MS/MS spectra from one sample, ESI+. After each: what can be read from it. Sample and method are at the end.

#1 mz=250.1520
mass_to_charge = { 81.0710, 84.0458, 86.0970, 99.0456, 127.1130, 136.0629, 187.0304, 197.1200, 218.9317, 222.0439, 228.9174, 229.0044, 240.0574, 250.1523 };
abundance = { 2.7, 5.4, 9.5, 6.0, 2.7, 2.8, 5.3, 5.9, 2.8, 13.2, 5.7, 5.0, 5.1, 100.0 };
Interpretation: Fragments with one fitting formula: 86.0970 C5H12N+. Often a marker: 86.0970 (leucine or isoleucine immonium); isomers are possible. RT 0.8 min.

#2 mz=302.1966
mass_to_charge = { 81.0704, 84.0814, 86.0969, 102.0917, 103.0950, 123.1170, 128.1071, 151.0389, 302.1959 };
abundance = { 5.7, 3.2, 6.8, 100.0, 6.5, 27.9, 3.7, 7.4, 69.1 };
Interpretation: [M+H]+ of C15H27NO5; best candidate, uncertain: CC1(C)CC(OC(=O)CCC(=O)O)CC(C)(C)N1CCO. (p = 0.64). RT 0.7 min.
Annotated peaks: 81.0704 C6H9+ | 86.0969 C5H12N+ | 102.0917 C5H12NO+ | 123.1170 C9H15+ | 151.0389 C8H7O3+ | 302.1959 precursor
Ranked candidates for C15H27NO5 [M+H]+: 0.64 CC1(C)CC(OC(=O)CCC(=O)O)CC(C)(C)N1CCO | 0.05 CC1(C)CC(O)CC(C)(C)N1CCOC(=O)CCC(=O)O | 0.04 CCON1C(C)(C)CC(OC(=O)CCC(=O)O)CC1(C)C | 0.03 CC(O)N1C(C)(C)CC(OC(=O)CCC(=O)O)CC1(C)C | 0.24 none of these

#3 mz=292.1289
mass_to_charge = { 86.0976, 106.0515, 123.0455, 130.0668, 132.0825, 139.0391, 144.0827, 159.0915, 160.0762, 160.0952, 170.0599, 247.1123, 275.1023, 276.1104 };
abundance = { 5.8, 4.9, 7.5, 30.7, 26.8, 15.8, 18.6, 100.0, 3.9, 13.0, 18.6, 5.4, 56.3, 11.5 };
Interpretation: Tentatively Trp-Ser, NC(Cc1c[nH]c2ccccc12)C(=O)NC(CO)C(=O)O or a related isomer (C14H17N3O4, [M+H]+). Class: Carboxylic acids and derivatives. This scan alone may not settle the call. (p = 0.54). RT 0.8 min.
Annotated peaks: 139.0391 C7H7O3+ | 159.0915 C10H11N2+ | 170.0599 C11H8NO+ | 275.1023 C14H15N2O4+ (loss of NH3) | 276.1104 C14H16N2O4+•
Ranked candidates for C14H17N3O4 [M+H]+: 0.54 Trp-Ser, NC(Cc1c[nH]c2ccccc12)C(=O)NC(CO)C(=O)O | 0.46 none of these

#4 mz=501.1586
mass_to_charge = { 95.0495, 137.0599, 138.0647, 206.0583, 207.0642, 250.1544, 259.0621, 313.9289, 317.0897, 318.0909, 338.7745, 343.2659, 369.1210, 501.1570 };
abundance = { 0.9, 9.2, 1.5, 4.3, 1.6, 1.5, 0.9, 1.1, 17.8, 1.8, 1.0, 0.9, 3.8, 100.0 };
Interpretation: Best ion formula, uncertain: C20H30NaO13+. This scan alone may not settle the call. RT 0.8 min.

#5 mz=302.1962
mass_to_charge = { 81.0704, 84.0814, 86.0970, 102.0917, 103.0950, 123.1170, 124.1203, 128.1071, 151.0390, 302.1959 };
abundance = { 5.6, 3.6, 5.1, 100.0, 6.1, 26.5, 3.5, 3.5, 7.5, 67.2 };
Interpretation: Likely CC1(C)CC(OC(=O)CCC(=O)O)CC(C)(C)N1CCO (C15H27NO5, [M+H]+). (p = 0.71). RT 0.8 min.
Annotated peaks: 81.0704 C6H9+ | 86.0970 C5H12N+ | 102.0917 C5H12NO+ | 123.1170 C9H15+ | 151.0390 C8H7O3+ | 302.1959 precursor
Ranked candidates for C15H27NO5 [M+H]+: 0.71 CC1(C)CC(OC(=O)CCC(=O)O)CC(C)(C)N1CCO | 0.29 none of these

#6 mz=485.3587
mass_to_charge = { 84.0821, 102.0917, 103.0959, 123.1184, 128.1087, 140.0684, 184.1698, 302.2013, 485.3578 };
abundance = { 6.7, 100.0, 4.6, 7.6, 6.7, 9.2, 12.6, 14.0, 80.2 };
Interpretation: Likely formula C26H48N2O6 ([M+H]+, ion C26H49N2O6+). This scan alone may not settle the call. (p = 0.92). RT 0.8 min.
Annotated peaks: 102.0917 C5H12NO+ | 184.1698 C11H22NO+ | 485.3578 precursor
Ranked candidates for C26H48N2O6 [M+H]+: 0.44 CC1(C)CC(OC(=O)CCC(=O)OC2CC(C)(C)N(CCO)C(C)(C)C2)CC(C)(C)N1CCO | 0.05 CCON1C(C)(C)CC(OC(=O)CCC(=O)OC2CC(C)(C)N(OCC)C(C)(C)C2)CC1(C)C | 0.51 none of these

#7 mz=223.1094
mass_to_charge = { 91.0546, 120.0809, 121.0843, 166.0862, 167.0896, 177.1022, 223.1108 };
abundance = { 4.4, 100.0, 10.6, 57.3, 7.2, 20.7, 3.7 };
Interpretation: Tentatively Glycyl-phenylalanine, NCC(=O)NC(Cc1ccccc1)C(=O)O or a related isomer (C11H14N2O3, [M+H]+). (p = 0.52). RT 0.9 min.
Annotated peaks: 91.0546 C7H7+ | 120.0809 C8H10N+ | 166.0862 C9H12NO2+ (loss of C2H3NO) | 177.1022 C10H13N2O+ (loss of CH2O2)
Ranked candidates for C11H14N2O3 [M+H]+: 0.11 Glycyl-phenylalanine, NCC(=O)NC(Cc1ccccc1)C(=O)O | 0.89 none of these

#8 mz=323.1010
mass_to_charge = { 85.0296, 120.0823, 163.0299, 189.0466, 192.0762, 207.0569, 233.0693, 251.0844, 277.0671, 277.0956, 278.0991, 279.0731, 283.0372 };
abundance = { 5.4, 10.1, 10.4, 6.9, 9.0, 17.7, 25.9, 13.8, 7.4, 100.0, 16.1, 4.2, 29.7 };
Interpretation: Reads as metal adduct ion. (p = 0.51). RT 0.9 min.

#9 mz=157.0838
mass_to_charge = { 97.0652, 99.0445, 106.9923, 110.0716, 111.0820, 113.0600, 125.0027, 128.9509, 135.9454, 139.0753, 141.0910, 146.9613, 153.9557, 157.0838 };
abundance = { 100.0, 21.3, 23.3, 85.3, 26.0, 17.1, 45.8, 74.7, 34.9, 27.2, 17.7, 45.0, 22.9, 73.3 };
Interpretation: Best ion formula, uncertain: C6H14NaO3+. The call may need more than this one scan. RT 0.8 min.

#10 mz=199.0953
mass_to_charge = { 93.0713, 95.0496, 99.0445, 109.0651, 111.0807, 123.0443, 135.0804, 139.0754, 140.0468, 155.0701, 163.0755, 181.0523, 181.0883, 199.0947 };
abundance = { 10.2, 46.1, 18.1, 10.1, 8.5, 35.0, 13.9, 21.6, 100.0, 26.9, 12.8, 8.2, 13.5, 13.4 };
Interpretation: Best ion formula, uncertain: C10H15O4+. This scan alone may not settle the call. (p = 0.68). RT 0.9 min.
Annotated peaks: 95.0496 C6H7O+ | 99.0445 C5H7O2+ | 109.0651 C7H9O+ (loss of C3H6O3) | 111.0807 C7H11O+ (loss of C3H4O3) | 123.0443 C7H7O2+ (loss of C3H8O2) | 135.0804 C9H11O+ (loss of CH2O2 + H2O) | 139.0754 C8H11O2+ (loss of C2H4O2) | 140.0468 C7H8O3+• | 155.0701 C8H11O3+ (loss of C2H4O) | 163.0755 C10H11O2+ (loss of 2 H2O) | 199.0947 precursor

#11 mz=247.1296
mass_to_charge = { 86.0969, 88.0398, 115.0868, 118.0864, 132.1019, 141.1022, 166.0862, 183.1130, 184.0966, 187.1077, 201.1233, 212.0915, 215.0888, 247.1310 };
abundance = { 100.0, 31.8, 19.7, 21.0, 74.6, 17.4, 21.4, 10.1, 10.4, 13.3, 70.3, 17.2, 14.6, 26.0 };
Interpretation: Likely formula C10H18N2O5 ([M+H]+, ion C10H19N2O5+). Class: Carboxylic acids and derivatives. (p = 1.00). RT 0.8 min.
Annotated peaks: 86.0969 C5H12N+ | 88.0398 C3H6NO2+ | 115.0868 C5H11N2O+ | 118.0864 C5H12NO2+ | 132.1019 C6H14NO2+ | 141.1022 C7H13N2O+ | 166.0862 C9H12NO2+ (loss of CH7NO3) | 183.1130 C9H15N2O2+ (loss of CH2O2 + H2O) | 184.0966 C9H14NO3+ (loss of CH5NO2) | 187.1077 C8H15N2O3+ (loss of C2H4O2) | 201.1233 C9H17N2O3+ (loss of CH2O2) | 212.0915 C10H14NO4+ (loss of H2O + NH3) | 247.1310 precursor
Ranked candidates for C10H18N2O5 [M+H]+: 0.30 aspartylleucine, CC(C)CC(NC(=O)C(N)CC(=O)O)C(=O)O | 0.23 Asp-Ile, CCC(C)C(NC(=O)C(N)CC(=O)O)C(=O)O | 0.47 none of these

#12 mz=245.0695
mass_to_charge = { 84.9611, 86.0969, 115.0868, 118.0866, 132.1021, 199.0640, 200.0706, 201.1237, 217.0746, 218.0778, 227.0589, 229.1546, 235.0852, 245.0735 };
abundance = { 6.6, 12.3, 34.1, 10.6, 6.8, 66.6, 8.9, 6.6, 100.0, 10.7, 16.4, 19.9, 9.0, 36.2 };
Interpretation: Reads as metal adduct ion. (p = 0.85). RT 0.9 min.

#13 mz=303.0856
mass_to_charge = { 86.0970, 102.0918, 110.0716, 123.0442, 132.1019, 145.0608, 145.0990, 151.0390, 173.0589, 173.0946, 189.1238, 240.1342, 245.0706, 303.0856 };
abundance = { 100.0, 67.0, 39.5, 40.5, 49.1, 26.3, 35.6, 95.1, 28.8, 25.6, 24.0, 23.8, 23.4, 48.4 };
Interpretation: Fragments with one fitting formula: 145.0608 C5H9N2O3+, 132.1019 C6H14NO2+, 123.0442 C7H7O2+, 102.0918 C5H12NO+, 86.0970 C5H12N+. Often a marker: 86.0970 (leucine or isoleucine immonium); isomers are possible. RT 1.0 min.

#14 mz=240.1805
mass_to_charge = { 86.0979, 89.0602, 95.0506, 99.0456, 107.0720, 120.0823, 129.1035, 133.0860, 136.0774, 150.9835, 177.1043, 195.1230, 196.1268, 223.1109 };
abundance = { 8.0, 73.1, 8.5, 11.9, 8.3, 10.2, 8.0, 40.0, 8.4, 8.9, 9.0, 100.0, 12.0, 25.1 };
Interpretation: Likely 3,6,9,12-Tetraoxatetradecan-1-ol, CCOCCOCCOCCOCCO (C10H22O5, [M+NH4]+). Class: Organooxygen compounds. This scan alone may not settle the call. (p = 0.72). RT 0.8 min.
Annotated peaks: 89.0602 C4H9O2+ | 195.1230 C8H19O5+ (loss of C2H7N)
Ranked candidates for C10H22O5 [M+NH4]+: 0.72 3,6,9,12-Tetraoxatetradecan-1-ol, CCOCCOCCOCCOCCO | 0.28 none of these

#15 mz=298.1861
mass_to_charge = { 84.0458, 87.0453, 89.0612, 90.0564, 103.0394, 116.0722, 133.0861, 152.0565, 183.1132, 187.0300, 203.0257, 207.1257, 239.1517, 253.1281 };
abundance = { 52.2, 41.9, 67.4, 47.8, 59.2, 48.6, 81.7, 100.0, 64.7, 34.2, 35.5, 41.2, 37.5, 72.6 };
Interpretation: Ion formula C12H28NO7+; adduct and structure open. This scan alone may not settle the call. RT 0.9 min.

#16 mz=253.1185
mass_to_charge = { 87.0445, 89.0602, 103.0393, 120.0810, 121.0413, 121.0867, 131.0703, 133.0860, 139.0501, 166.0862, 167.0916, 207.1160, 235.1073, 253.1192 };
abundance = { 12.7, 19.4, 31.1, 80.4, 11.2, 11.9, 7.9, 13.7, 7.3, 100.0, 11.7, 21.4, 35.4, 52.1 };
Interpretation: Likely Ser-phe, NC(CO)C(=O)NC(Cc1ccccc1)C(=O)O or a close isomer (C12H16N2O4, [M+H]+). Class: Carboxylic acids and derivatives. (p = 0.84). RT 0.8 min.
Annotated peaks: 87.0445 C4H7O2+ | 89.0602 C4H9O2+ | 103.0393 C4H7O3+ | 120.0810 C8H10N+ | 131.0703 C6H11O3+ | 133.0860 C6H13O3+ | 139.0501 C6H7N2O2+ | 166.0862 C9H12NO2+ (loss of C3H5NO2) | 235.1073 C12H15N2O3+ (loss of H2O) | 253.1192 precursor
Ranked candidates for C12H16N2O4 [M+H]+: 0.84 Ser-phe, NC(CO)C(=O)NC(Cc1ccccc1)C(=O)O | 0.16 none of these

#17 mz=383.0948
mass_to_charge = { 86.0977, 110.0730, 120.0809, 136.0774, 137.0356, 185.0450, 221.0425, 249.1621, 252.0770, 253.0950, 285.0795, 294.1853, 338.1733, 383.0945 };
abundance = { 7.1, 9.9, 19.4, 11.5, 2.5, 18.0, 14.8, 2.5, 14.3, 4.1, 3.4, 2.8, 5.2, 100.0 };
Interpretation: Losses from the precursor: C6H10O5 to 221.0425. Fragments with one fitting formula: 120.0809 C8H10N+. Often a marker: 120.0809 (phenylalanine immonium); isomers are possible. RT 0.9 min.

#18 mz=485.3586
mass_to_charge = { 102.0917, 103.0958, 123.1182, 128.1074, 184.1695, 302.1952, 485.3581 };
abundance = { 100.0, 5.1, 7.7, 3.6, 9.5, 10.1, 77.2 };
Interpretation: Likely CC1(C)CC(OC(=O)CCC(=O)OC2CC(C)(C)N(CCO)C(C)(C)C2)CC(C)(C)N1CCO (C26H48N2O6, [M+H]+). Class: Piperidines. (p = 0.72). RT 1.0 min.
Annotated peaks: 102.0917 C5H12NO+ | 184.1695 C11H22NO+ | 302.1952 C15H28NO5+ | 485.3581 precursor
Ranked candidates for C26H48N2O6 [M+H]+: 0.72 CC1(C)CC(OC(=O)CCC(=O)OC2CC(C)(C)N(CCO)C(C)(C)C2)CC(C)(C)N1CCO | 0.04 CCON1C(C)(C)CC(OC(=O)CCC(=O)OC2CC(C)(C)N(OCC)C(C)(C)C2)CC1(C)C | 0.24 none of these

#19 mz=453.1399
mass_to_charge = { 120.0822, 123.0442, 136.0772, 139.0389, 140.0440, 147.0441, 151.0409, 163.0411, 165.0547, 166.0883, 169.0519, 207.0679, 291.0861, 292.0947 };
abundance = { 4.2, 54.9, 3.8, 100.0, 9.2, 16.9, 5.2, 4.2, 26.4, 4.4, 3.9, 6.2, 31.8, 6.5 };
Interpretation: Tentatively Catechin 7-O-glucopyranoside, OCC1OC(Oc2cc(O)c3c(c2)OC(c2ccc(O)c(O)c2)C(O)C3)C(O)C(O)C1O or a related isomer (C21H24O11, [M+H]+). Class: Flavonoids. (p = 0.50). RT 1.0 min.
Annotated peaks: 123.0442 C7H7O2+ | 139.0389 C7H7O3+ | 147.0441 C9H7O2+ | 165.0547 C9H9O3+ | 291.0861 C15H15O6+
Ranked candidates for C21H24O11 [M+H]+: 0.50 Catechin 7-O-glucopyranoside, OCC1OC(Oc2cc(O)c3c(c2)OC(c2ccc(O)c(O)c2)C(O)C3)C(O)C(O)C1O | 0.17 Catechin-5-O-glucoside, OCC1OC(Oc2cc(O)cc3c2CC(O)C(c2ccc(O)c(O)c2)O3)C(O)C(O)C1O | 0.07 Catechin 4'-O-glucopyranoside, OCC1OC(Oc2ccc(C3Oc4cc(O)cc(O)c4CC3O)cc2O)C(O)C(O)C1O | 0.05 Catechin 3'-glucoside, OCC1OC(Oc2cc(C3Oc4cc(O)cc(O)c4CC3O)ccc2O)C(O)C(O)C1O | 0.21 none of these

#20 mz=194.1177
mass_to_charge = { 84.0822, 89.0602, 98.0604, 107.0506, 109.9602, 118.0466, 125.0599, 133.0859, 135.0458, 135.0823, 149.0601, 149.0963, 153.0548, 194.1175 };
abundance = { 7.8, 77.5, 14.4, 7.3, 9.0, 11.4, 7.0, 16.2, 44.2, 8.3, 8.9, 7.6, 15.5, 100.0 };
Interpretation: Likely formula C11H15NO2 ([M+H]+, ion C11H16NO2+). RT 0.9 min.

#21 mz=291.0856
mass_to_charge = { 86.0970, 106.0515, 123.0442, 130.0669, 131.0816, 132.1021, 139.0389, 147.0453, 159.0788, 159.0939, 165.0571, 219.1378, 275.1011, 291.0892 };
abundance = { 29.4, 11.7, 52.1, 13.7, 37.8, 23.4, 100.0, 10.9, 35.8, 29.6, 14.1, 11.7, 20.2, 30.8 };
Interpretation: Fragments with one fitting formula: 139.0389 C7H7O3+, 132.1021 C6H14NO2+, 131.0816 C5H11N2O2+, 123.0442 C7H7O2+, 86.0970 C5H12N+. Often a marker: 86.0970 (leucine or isoleucine immonium); isomers are possible. RT 0.8 min.

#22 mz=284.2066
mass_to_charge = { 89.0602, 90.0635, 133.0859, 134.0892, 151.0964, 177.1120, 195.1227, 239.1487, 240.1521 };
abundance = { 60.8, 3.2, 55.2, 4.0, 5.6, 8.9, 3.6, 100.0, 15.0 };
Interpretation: [M+NH4]+ of C12H26O6; best candidate, uncertain: 3,6,9,12,15-Pentaoxaheptadecan-1-ol, CCOCCOCCOCCOCCOCCO. Class: Organooxygen compounds. (p = 0.55). RT 0.9 min.
Annotated peaks: 89.0602 C4H9O2+ | 133.0859 C6H13O3+ | 151.0964 C6H15O4+ | 239.1487 C10H23O6+ (loss of C2H7N)
Ranked candidates for C12H26O6 [M+NH4]+: 0.55 3,6,9,12,15-Pentaoxaheptadecan-1-ol, CCOCCOCCOCCOCCOCCO | 0.45 none of these

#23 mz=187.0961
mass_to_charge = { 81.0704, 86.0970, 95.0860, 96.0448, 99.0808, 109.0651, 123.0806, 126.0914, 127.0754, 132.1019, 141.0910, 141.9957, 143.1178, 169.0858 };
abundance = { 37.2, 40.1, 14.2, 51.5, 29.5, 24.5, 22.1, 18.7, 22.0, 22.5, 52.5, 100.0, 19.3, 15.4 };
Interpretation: Losses from the precursor: H2O to 169.0858, CH2O2 to 141.0910, C2H4O2 to 127.0754, CH2O2 + H2O to 123.0806. Fragments with one fitting formula: 141.0910 C8H13O2+, 127.0754 C7H11O2+, 126.0914 C7H12NO+, 123.0806 C8H11O+, 109.0651 C7H9O+, 99.0808 C6H11O+, 95.0860 C7H11+, 81.0704 C6H9+. RT 0.9 min.

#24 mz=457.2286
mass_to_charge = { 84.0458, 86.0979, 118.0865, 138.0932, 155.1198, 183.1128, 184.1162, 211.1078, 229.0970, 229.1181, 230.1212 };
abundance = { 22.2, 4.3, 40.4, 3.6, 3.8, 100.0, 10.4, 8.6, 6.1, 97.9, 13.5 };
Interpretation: Best ion formula, uncertain: C20H33N4O8+. Class: Carboxylic acids and derivatives. (p = 0.79). RT 0.9 min.
Annotated peaks: 118.0865 C5H12NO2+ | 183.1128 C9H15N2O2+ | 211.1078 C10H15N2O3+ | 229.0970 C13H13N2O2+ | 229.1181 C10H17N2O4+

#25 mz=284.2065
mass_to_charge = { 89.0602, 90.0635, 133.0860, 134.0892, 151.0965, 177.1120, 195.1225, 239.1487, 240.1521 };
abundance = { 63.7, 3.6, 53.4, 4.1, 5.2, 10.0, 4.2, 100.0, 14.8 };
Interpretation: [M+NH4]+ of C12H26O6; best candidate, uncertain: 3,6,9,12,15-Pentaoxaheptadecan-1-ol, CCOCCOCCOCCOCCOCCO. Class: Organooxygen compounds. (p = 0.55). RT 1.0 min.
Annotated peaks: 89.0602 C4H9O2+ | 133.0860 C6H13O3+ | 151.0965 C6H15O4+ | 195.1225 C8H19O5+ (loss of C4H11NO) | 239.1487 C10H23O6+ (loss of C2H7N)
Ranked candidates for C12H26O6 [M+NH4]+: 0.55 3,6,9,12,15-Pentaoxaheptadecan-1-ol, CCOCCOCCOCCOCCOCCO | 0.45 none of these

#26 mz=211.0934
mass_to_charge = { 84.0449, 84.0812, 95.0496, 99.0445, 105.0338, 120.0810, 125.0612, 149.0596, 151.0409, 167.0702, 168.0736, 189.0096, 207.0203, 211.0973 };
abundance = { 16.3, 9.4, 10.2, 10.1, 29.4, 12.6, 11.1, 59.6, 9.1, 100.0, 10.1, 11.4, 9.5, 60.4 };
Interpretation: Fragments with one fitting formula: 99.0445 C5H7O2+. RT 0.7 min.

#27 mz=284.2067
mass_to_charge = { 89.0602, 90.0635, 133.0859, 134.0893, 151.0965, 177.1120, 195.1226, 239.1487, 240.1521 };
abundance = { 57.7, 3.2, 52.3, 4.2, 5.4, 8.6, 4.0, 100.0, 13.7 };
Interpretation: [M+NH4]+ of C12H26O6; best candidate, uncertain: 3,6,9,12,15-Pentaoxaheptadecan-1-ol, CCOCCOCCOCCOCCOCCO. Class: Organooxygen compounds. (p = 0.55). RT 0.8 min.
Annotated peaks: 89.0602 C4H9O2+ | 133.0859 C6H13O3+ | 151.0965 C6H15O4+ | 195.1226 C8H19O5+ (loss of C4H11NO) | 239.1487 C10H23O6+ (loss of C2H7N)
Ranked candidates for C12H26O6 [M+NH4]+: 0.55 3,6,9,12,15-Pentaoxaheptadecan-1-ol, CCOCCOCCOCCOCCOCCO | 0.45 none of these

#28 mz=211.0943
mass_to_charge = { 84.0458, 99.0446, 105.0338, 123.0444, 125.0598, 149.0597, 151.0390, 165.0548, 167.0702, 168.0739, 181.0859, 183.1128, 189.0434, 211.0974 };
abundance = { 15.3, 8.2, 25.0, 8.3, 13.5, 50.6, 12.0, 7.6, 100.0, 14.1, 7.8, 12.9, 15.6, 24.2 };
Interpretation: Best ion formula, uncertain: C9H16NaO4+. This scan alone may not settle the call. RT 0.9 min.

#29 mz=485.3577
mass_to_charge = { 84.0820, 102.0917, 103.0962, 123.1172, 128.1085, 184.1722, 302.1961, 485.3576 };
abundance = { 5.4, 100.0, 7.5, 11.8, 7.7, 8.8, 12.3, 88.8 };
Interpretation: Likely CC1(C)CC(OC(=O)CCC(=O)OC2CC(C)(C)N(CCO)C(C)(C)C2)CC(C)(C)N1CCO (C26H48N2O6, [M+H]+). Class: Piperidines. (p = 0.72). RT 0.9 min.
Annotated peaks: 102.0917 C5H12NO+ | 123.1172 C9H15+ | 302.1961 C15H28NO5+ | 485.3576 precursor
Ranked candidates for C26H48N2O6 [M+H]+: 0.72 CC1(C)CC(OC(=O)CCC(=O)OC2CC(C)(C)N(CCO)C(C)(C)C2)CC(C)(C)N1CCO | 0.04 CCON1C(C)(C)CC(OC(=O)CCC(=O)OC2CC(C)(C)N(OCC)C(C)(C)C2)CC1(C)C | 0.24 none of these

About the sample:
Listed for the study as a whole: Homo sapiens, environmental samples
MS platform: Orbitrap (Q-Exactive)
Study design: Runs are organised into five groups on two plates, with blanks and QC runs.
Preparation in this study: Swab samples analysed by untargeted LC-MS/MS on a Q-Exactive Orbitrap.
Material: swab
